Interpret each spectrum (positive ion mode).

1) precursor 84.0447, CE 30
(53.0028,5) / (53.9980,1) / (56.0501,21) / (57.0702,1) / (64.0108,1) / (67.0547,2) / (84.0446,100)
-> Mass differences fit CO to 56.0501. The spectrum may be mixed. RT 487 s.

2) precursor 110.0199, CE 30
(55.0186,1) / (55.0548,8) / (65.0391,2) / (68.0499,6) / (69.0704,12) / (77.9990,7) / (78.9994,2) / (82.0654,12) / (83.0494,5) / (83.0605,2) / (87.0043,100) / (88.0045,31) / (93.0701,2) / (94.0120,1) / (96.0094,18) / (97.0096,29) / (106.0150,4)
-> Probably not a sample metabolite as such: magnesium adduct ion, MgC2H4N3O+. RT 486 s.

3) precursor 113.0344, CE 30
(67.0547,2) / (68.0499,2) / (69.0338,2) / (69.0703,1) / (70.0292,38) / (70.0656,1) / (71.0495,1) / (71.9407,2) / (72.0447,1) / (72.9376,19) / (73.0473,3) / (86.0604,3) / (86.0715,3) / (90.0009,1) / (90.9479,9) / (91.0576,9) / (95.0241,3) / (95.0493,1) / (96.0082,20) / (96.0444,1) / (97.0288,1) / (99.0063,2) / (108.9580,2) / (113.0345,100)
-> [M+H]+ of C4H4N2O2; best candidate, uncertain: Uracil, O=c1cc[nH]c(=O)[nH]1. Class: Diazines. RT 490 s.
Candidates for C4H4N2O2 [M+H]+, with the chance of each: Uracil, O=c1cc[nH]c(=O)[nH]1: 55%; not listed: 45%
Peaks: 70.0292: C3H4NO+ (loss of HNCO); 95.0241: C4H3N2O+ (loss of H2O); 96.0082: C4H2NO2+ (loss of NH3); 113.0345: precursor

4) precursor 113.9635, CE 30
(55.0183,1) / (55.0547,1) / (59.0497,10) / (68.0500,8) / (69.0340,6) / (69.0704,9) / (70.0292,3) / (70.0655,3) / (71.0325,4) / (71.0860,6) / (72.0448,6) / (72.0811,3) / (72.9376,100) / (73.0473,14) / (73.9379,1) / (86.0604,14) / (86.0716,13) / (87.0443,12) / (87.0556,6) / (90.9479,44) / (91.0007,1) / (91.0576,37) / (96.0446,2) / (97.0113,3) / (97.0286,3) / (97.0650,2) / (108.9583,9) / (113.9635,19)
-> Probably not a sample metabolite as such: iron adduct ion, FeC2H4NO+. The spectrum may be mixed. RT 486 s.

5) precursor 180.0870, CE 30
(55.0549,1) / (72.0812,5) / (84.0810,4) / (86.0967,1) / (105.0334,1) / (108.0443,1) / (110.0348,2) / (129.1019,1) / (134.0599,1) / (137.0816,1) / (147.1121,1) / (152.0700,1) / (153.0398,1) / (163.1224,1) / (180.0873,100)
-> Ion formula probably C7H10N5O+. A better scan would help confirm this. RT 485 s.

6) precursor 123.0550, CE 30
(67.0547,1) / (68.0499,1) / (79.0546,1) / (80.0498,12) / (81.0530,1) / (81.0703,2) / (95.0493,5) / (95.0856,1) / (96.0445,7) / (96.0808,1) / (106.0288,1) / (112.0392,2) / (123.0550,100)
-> [M+H]+ of C6H6N2O; best candidate, uncertain: Nicotinamide, NC(=O)c1cccnc1. Class: Pyridines and derivatives. RT 486 s.
Candidates for C6H6N2O [M+H]+, with the chance of each: Nicotinamide, NC(=O)c1cccnc1: 57%; not listed: 43%
Peaks: 67.0547: C5H7+ (loss of CN2O); 68.0499: C4H6N+ (loss of C2HNO); 80.0498: C5H6N+ (loss of HNCO); 96.0445: C5H6NO+ (loss of HCN); 106.0288: C6H4NO+ (loss of NH3); 123.0550: precursor

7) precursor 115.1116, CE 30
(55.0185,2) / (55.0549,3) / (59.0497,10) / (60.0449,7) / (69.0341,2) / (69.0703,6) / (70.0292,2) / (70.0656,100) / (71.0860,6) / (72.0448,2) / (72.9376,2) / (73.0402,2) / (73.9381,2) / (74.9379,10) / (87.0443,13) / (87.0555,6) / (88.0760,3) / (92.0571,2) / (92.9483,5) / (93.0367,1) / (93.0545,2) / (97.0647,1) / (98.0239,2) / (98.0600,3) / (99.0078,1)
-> Mass differences fit C4H8 to 59.0497. Small ions: 71.0860 C5H11+, 70.0656 C4H8N+, 69.0703 C5H9+. RT 488 s.

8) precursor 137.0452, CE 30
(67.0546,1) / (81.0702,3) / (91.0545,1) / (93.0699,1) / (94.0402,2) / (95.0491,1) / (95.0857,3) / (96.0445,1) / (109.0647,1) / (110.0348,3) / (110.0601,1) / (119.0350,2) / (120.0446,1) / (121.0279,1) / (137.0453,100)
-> [M+H]+ of C5H4N4O; a weak lead is Hypoxanthine, Oc1ncnc2nc[nH]c12 or something close to it. RT 490 s.

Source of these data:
Source: Homo sapiens
Material: colorectal cancer cells
Method: positive mode, HSS T3 reversed phase
Treatment: nicotinamide 10 mM for 6 h, then pyruvate deprivation
Time: 72 h pyruvate deprivation
Strain: RKO
Sample: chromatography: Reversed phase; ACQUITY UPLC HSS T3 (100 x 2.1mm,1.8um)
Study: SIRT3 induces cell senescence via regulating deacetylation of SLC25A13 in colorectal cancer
